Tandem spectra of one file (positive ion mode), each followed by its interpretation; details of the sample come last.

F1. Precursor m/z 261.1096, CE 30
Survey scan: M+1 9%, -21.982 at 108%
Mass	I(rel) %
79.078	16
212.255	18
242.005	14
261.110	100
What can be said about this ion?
Composition C13H18NaO4+; not identified further. This ion alone may not settle the call. RT 23.8 min.

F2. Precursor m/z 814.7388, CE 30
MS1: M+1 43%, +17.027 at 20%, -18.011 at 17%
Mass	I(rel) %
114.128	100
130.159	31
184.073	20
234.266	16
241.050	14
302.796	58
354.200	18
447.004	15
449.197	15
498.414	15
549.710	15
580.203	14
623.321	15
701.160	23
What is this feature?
Unknown. RT 23.9 min.

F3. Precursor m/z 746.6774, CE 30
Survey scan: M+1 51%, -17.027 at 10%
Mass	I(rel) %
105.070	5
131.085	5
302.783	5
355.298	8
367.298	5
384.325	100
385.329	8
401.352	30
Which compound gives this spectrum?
Tentative formulas, best first: C44H93NO5P+ (score 0.40, explains 58%). RT 23.9 min.

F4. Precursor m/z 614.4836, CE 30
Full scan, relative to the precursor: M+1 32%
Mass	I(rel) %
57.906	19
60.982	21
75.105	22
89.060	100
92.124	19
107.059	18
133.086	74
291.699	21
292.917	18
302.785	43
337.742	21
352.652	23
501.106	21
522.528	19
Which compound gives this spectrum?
Not annotated. RT 23.9 min.

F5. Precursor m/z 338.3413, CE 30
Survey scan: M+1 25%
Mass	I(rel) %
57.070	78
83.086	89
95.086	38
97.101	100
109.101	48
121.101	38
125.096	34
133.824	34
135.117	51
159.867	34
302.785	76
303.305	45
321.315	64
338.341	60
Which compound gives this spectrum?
C22H44NO+; most likely C22H43NO as [M+H]+. No structure assigned. (p = 0.81). RT 23.9 min.
Assigned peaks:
57.070 C4H9+
83.086 C6H11+
95.086 C7H11+
97.101 C7H13+
109.101 C8H13+
121.101 C9H13+
125.096 C8H13O+
135.117 C10H15+
303.305 C22H39+ loss of H2O + NH3
321.315 C22H41O+ loss of NH3
338.341 C22H44NO+ precursor

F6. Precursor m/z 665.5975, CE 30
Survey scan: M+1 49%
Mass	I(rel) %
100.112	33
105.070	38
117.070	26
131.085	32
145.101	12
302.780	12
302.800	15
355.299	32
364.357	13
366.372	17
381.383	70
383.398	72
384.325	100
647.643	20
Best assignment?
Unassigned. RT 23.9 min.

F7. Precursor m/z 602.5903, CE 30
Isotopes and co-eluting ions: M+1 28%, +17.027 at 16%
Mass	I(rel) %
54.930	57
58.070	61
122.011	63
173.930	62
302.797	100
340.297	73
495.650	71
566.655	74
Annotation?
Reads as inorganic or metal-containing ion. (p = 0.65). RT 23.9 min.

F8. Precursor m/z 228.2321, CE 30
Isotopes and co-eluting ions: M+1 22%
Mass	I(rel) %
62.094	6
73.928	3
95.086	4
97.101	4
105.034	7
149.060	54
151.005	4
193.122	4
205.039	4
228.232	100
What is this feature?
Unassigned. RT 23.9 min.

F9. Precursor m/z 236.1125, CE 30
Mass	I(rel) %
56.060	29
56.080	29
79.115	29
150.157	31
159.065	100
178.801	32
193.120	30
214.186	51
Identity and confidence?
Ion formula probably C9H18NO6+. RT 24.0 min.

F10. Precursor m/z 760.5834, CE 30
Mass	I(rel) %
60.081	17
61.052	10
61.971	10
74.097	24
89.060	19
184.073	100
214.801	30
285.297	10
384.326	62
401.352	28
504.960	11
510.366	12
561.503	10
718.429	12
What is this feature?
Likely the lipid PC 34:1 (C42H82NO8P, [M+H]+). (p = 0.82) The spectrum may be mixed. RT 24.0 min.
Assigned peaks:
60.081 C3H10N+
74.097 C4H12N+
184.073 C5H15NO4P+

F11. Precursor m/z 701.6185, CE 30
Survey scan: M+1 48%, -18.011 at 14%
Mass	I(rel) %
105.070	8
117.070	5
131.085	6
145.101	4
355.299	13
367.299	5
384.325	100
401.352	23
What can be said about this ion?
Ion formula probably C44H81N2O4+. Class: Fatty Acyls. (p = 0.67). RT 24.0 min.
Assigned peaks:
105.070 C8H9+
117.070 C9H9+
131.085 C10H11+
145.101 C11H13+
Candidates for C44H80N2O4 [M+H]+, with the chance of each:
CCCCCCC(O)CCCCCCCCCCC(=O)NCc1cccc(CNC(=O)CCCCCCCCCCC(O)CCCCCC)c1: 0.51
other: 0.49

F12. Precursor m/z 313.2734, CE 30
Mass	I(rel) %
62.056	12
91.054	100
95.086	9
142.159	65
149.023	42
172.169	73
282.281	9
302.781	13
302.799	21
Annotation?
Unassigned. The spectrum may be mixed. RT 24.0 min.

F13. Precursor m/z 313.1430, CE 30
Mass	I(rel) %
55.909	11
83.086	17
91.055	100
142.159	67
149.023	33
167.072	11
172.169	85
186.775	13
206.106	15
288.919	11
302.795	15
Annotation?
[M+H]+ of C19H20O4; a weak lead is Benzyl butyl phthalate, CCCCOC(=O)c1ccccc1C(=O)OCc1ccccc1 or something close to it. The spectrum may be mixed. RT 24.0 min.

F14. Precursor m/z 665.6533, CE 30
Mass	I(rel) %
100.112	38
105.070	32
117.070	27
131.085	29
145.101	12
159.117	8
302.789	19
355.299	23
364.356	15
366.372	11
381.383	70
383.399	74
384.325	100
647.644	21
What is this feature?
Ion formula probably C42H85N2O3+. The spectrum may be mixed. RT 24.1 min.

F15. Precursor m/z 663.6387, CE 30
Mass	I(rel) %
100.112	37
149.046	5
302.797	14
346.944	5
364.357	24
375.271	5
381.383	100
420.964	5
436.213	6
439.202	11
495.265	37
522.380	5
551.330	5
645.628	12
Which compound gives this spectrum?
Composition C42H83N2O3+; not identified further. This ion alone may not settle the call. The spectrum may be mixed. RT 24.1 min.

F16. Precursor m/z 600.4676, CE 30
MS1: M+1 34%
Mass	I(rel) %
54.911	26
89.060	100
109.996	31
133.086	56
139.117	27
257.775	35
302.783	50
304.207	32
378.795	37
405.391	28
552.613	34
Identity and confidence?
[M+NH4]+ of C30H62O10; a weak lead is Polidocanol, CCCCCCCCCCCCOCCOCCOCCOCCOCCOCCOCCOCCOCCO or something close to it. Much of the strong signal is not assigned to this ion. RT 24.1 min.

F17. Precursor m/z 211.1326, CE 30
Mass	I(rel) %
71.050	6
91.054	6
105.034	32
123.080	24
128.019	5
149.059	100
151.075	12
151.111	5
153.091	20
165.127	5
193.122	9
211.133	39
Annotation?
C12H19O3+; most likely C12H18O3 as [M+H]+. No structure assigned. (p = 0.89) The spectrum may be mixed. RT 24.1 min.
Assigned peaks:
71.050 C4H7O+
91.054 C7H7+
105.034 C7H5O+
123.080 C8H11O+ loss of C4H8O2
149.059 C9H9O2+ loss of C3H10O
151.075 C9H11O2+ loss of C3H8O
151.111 C10H15O+ loss of C2H4O2
153.091 C9H13O2+ loss of C3H6O
165.127 C11H17O+ loss of CH2O2
193.122 C12H17O2+ loss of H2O
211.133 C12H19O3+ precursor

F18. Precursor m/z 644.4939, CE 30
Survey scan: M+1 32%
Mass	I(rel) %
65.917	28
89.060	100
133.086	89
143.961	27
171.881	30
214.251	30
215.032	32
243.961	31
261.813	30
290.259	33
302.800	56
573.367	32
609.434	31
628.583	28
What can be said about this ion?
C32H70NO11+; most likely C32H66O11 as [M+NH4]+. No structure assigned. Much of the strong signal is not assigned to this ion. RT 24.1 min.

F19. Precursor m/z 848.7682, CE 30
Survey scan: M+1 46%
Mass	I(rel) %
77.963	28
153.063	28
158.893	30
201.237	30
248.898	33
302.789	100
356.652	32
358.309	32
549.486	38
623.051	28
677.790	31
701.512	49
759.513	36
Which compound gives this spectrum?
Ion formula probably C53H102NO6+. Much of the strong signal is not assigned to this ion. RT 24.1 min.

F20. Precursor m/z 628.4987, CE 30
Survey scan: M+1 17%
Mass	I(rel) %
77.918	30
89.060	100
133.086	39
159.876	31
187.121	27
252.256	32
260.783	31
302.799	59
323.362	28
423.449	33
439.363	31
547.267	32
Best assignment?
Ion formula probably C32H70NO10+. Much of the strong signal is not assigned to this ion. RT 24.1 min.

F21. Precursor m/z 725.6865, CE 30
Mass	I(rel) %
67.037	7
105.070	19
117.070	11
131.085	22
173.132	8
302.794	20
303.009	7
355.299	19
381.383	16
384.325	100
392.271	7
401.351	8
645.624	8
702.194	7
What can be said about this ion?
Unassigned. The spectrum may be mixed. RT 24.1 min.

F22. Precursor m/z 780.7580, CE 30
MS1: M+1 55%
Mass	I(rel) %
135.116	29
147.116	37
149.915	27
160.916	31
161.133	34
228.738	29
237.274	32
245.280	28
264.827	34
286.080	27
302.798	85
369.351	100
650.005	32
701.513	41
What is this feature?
Ion formula probably C53H98NO2+. Much of the strong signal is not assigned to this ion. RT 24.1 min.

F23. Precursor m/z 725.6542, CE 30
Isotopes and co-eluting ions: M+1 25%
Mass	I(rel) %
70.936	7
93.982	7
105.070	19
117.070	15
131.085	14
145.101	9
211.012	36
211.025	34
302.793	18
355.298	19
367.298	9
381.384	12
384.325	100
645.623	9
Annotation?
Unassigned. RT 24.1 min.

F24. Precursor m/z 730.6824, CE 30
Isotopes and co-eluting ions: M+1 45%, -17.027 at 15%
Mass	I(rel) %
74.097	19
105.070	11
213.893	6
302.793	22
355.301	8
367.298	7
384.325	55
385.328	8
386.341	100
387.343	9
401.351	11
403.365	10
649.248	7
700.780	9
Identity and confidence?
Tentative formulas, best first: C44H93NO4P+ (score 0.52, explains 48%). The first would be C44H92NO4P as [M+H]+. Assuming C44H93NO4P+: fragment formulas: 367.298 C19H44O4P+, 105.070 C8H9+, 74.097 C4H12N+. RT 24.1 min.

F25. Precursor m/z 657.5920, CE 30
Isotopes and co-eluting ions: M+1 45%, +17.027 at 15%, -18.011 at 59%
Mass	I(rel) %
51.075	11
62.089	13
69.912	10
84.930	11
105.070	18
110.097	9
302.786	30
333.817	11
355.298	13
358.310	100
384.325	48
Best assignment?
No annotation. RT 24.1 min.

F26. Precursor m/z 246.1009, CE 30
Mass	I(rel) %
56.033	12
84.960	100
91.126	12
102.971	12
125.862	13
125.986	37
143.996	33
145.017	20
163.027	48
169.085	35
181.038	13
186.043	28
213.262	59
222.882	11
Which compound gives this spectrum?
Probably not a sample metabolite as such: calcium adduct ion, CaC9H20NO4+. (p = 0.85) The spectrum may be mixed. RT 24.1 min.

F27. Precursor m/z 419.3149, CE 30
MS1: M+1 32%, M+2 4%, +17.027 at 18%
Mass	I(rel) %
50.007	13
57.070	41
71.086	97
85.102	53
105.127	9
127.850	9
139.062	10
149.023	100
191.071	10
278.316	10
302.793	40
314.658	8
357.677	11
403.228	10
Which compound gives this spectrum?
C26H43O4+; most likely C26H42O4 as [M+H]+. No structure assigned. Class: Benzene and substituted derivatives. (p = 0.94). RT 24.2 min.
Assigned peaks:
57.070 C4H9+
71.086 C5H11+
85.102 C6H13+
149.023 C8H5O3+
191.071 C11H11O3+
Candidates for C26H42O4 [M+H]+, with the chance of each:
Diisononyl phthalate, CC(C)CCCCCCOC(=O)c1ccccc1C(=O)OCCCCCCC(C)C: 0.30
Bis(3,5,5-trimethylhexyl) phthalate, CC(CCOC(=O)c1ccccc1C(=O)OCCC(C)CC(C)(C)C)CC(C)(C)C: 0.05
bis(2,4-dimethylheptyl) benzene-1,2-dicarboxylate, CCCC(C)CC(C)COC(=O)c1ccccc1C(=O)OCC(C)CC(C)CCC: 0.03
other: 0.62

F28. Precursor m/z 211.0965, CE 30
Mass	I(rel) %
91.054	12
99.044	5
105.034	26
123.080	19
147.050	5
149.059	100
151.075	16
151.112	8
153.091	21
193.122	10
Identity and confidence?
[M+H]+ of C11H14O4; a weak lead is 2-(2-Hydroxyethoxy)ethyl benzoate, O=C(OCCOCCO)c1ccccc1 or something close to it. Class: Benzene and substituted derivatives. (p = 0.51) The spectrum may be mixed. RT 24.2 min.
Assigned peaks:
91.054 C7H7+
99.044 C5H7O2+
105.034 C7H5O+
123.080 C8H11O+ loss of C3H4O3
149.059 C9H9O2+ loss of C2H6O2
151.075 C9H11O2+ loss of C2H4O2
153.091 C9H13O2+ loss of C2H2O2
Candidates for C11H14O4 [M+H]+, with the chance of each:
2-(2-Hydroxyethoxy)ethyl benzoate, O=C(OCCOCCO)c1ccccc1: 0.49
other: 0.51

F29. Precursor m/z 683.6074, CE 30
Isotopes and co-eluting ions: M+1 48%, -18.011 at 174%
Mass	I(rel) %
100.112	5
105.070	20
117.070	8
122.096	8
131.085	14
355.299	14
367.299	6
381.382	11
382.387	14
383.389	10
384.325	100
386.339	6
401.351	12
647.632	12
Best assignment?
Tentative formulas, best first: C42H84O4P+ (score 0.08, explains 49%). Mass differences fit HCl to 647.632. RT 24.2 min.

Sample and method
Acquired on: Thermo Q Exactive HF-X Orbitrap
Preparation in this study: Cells treated 24 h, MTBE/methanol lipid extraction with SPLASH LIPIDOMIX internal standard; reversed phase C30 LC, Q Exactive HF-X, polarity switching, MS 200-1400 m/z.
Study design: Hep3B liver cells expressing wild type or I148M mutant PNPLA3 were grown with or without oleic acid to study effects on the cellular lipidome. The design crosses genotype with oleic acid supplementation, with three biological replicates and technical injections each.
Method: data-dependent MS2, positive mode
Run type: pooled QC
This injection: material: Hep3B Cells; chromatography: Reversed phase; Thermo Accucore C30 (150 x 2.1mm,2.6um)
Study: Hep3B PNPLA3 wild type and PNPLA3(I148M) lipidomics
